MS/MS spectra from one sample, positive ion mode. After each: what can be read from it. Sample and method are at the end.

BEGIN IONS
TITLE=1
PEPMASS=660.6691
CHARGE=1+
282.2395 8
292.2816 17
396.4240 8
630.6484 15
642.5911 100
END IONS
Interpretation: Best ion formula, uncertain: C44H86NO2+. This scan alone may not settle the call. Much of the strong signal is not assigned to this ion. Elutes at 1573 s.

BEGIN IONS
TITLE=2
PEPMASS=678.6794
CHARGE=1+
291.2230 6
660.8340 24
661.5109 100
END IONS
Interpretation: Best ion formula, uncertain: C44H88NO3+. This scan alone may not settle the call. Much of the strong signal is not assigned to this ion. Elutes at 1575 s.

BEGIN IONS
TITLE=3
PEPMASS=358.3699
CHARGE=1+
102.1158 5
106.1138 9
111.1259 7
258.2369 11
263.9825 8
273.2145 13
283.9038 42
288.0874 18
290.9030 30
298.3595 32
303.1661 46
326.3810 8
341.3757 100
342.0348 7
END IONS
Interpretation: Best ion formula, uncertain: C22H48NO2+. Much of the strong signal is not assigned to this ion. Elutes at 1611 s.

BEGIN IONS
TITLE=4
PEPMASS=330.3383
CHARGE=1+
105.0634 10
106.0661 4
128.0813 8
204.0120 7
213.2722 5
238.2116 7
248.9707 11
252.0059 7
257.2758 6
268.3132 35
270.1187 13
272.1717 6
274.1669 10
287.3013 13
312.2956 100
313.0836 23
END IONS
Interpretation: Best ion formula, uncertain: C20H44NO2+. Much of the strong signal is not assigned to this ion. Elutes at 1599 s.

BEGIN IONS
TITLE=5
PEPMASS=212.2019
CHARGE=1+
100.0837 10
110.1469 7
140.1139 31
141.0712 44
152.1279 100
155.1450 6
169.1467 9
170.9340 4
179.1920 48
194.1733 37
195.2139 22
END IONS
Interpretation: Best ion formula, uncertain: C13H26NO+. Much of the strong signal is not assigned to this ion. Elutes at 1625 s.

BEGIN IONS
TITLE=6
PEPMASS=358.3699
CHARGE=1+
119.0271 5
214.2601 5
246.1193 5
268.2508 15
300.2169 11
313.7764 6
340.3603 100 C22H46NO+ loss of H2O
341.3559 7
END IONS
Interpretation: C22H48NO2+; most likely C22H47NO2 as [M+H]+. No structure assigned. Elutes at 1572 s.

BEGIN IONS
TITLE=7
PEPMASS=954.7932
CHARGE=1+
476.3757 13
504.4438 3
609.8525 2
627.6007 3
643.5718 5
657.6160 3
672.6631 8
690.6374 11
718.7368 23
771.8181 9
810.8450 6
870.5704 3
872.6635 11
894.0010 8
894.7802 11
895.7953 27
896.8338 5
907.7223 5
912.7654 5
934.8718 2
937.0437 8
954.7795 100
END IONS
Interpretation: Best ion formula, uncertain: C56H109NO8P+. Another ion of the same compound would help confirm this. Elutes at 1601 s.

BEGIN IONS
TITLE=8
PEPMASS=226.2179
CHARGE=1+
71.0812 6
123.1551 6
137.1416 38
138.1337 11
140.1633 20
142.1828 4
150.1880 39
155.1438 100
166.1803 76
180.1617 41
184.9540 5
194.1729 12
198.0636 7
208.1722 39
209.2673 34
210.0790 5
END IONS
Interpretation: Best ion formula, uncertain: C14H28NO+. Much of the strong signal is not assigned to this ion. Elutes at 1585 s.

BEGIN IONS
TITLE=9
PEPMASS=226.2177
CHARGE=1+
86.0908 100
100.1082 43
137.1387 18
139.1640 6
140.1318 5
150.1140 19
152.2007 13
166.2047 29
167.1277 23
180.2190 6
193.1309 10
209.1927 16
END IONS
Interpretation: Best ion formula, uncertain: C14H28NO+. This scan alone may not settle the call. Much of the strong signal is not assigned to this ion. Elutes at 1617 s.

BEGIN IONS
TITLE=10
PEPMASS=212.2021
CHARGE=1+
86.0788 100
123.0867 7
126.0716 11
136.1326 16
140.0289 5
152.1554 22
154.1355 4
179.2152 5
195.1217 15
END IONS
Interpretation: Best ion formula, uncertain: C13H26NO+. This scan alone may not settle the call. Much of the strong signal is not assigned to this ion. Elutes at 1584 s.

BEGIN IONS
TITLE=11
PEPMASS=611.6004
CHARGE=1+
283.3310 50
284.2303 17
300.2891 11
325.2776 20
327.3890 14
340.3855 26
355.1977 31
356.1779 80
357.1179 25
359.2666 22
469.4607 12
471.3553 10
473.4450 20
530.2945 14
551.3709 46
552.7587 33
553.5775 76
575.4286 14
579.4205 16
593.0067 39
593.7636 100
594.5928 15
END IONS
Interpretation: Best ion formula, uncertain: C39H79O4+. This scan alone may not settle the call. Much of the strong signal is not assigned to this ion. Elutes at 1566 s.

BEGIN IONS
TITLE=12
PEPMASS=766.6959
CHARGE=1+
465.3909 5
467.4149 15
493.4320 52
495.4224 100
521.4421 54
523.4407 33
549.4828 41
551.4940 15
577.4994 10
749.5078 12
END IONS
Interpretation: Composition C47H92NO6+; not identified further. Elutes at 1613 s.

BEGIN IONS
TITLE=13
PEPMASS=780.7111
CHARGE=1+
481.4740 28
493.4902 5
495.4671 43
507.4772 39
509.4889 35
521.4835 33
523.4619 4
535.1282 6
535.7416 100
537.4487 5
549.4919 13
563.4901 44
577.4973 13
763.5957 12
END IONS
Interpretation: Best ion formula, uncertain: C48H94NO6+. Elutes at 1623 s.

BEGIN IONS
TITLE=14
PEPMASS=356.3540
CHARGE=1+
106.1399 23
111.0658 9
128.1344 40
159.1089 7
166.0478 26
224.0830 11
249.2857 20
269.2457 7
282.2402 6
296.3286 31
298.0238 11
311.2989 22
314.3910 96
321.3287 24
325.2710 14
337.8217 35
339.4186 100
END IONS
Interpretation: Best ion formula, uncertain: C22H46NO2+. Much of the strong signal is not assigned to this ion. Elutes at 1626 s.

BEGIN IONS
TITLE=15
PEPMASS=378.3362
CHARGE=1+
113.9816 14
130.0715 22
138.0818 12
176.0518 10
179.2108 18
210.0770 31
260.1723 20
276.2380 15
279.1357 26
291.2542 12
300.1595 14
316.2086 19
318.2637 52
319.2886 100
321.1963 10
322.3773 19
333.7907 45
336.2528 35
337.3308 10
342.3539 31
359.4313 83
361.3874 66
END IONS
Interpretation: Composition C22H45NNaO2+; not identified further. Another ion of the same compound would help confirm this. Much of the strong signal is not assigned to this ion. Elutes at 1595 s.

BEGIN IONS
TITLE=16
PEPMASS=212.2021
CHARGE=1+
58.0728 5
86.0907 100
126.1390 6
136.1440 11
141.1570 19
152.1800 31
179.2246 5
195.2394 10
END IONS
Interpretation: Best ion formula, uncertain: C13H26NO+. Much of the strong signal is not assigned to this ion. Elutes at 1604 s.

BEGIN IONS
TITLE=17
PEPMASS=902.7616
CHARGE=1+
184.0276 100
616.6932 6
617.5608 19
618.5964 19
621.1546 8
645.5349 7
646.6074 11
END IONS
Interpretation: Best ion formula, uncertain: C52H105NO8P+. This scan alone may not settle the call. Elutes at 1600 s.

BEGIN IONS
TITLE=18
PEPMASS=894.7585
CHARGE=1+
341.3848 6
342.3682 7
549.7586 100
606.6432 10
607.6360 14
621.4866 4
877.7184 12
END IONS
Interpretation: Best ion formula, uncertain: C57H100NO6+. Much of the strong signal is not assigned to this ion. Elutes at 1622 s.

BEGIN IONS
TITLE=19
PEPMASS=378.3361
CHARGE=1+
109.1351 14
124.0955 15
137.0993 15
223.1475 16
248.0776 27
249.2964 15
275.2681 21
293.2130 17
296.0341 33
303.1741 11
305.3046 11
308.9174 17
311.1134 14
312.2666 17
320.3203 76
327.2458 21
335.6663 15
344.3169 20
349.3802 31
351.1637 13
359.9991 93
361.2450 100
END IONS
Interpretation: Composition C22H45NNaO2+; not identified further. Another ion of the same compound would help confirm this. Much of the strong signal is not assigned to this ion. Elutes at 1620 s.

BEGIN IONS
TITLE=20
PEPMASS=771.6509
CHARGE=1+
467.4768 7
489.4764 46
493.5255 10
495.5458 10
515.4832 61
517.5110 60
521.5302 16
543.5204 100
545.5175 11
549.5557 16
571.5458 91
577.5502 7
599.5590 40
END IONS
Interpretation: Composition C47H88NaO6+; not identified further. Another ion of the same compound would help confirm this. Elutes at 1606 s.

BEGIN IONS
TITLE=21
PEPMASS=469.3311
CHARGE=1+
326.3984 9
329.2120 100 C21H29O3+ loss of C7H17NaO
384.3979 6
387.2119 15
409.3425 9
411.4335 14
423.3121 5
451.4283 13
452.4326 9
END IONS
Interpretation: Best ion formula, uncertain: C28H46NaO4+. Elutes at 1620 s.

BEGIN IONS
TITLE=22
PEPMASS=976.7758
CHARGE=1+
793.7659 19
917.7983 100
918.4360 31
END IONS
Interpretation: Best ion formula, uncertain: C56H108NNaO8P+. This scan alone may not settle the call. Elutes at 1595 s.

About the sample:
Organism or sample type: Homo sapiens
MS platform: LTQ Orbitrap Velos
Study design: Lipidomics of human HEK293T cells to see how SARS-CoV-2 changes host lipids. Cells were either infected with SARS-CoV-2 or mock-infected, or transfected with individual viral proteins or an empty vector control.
Sample: material: cells; time: 48 h; strain: HEK293T; treatment: viral protein orf9c plasmid
Study: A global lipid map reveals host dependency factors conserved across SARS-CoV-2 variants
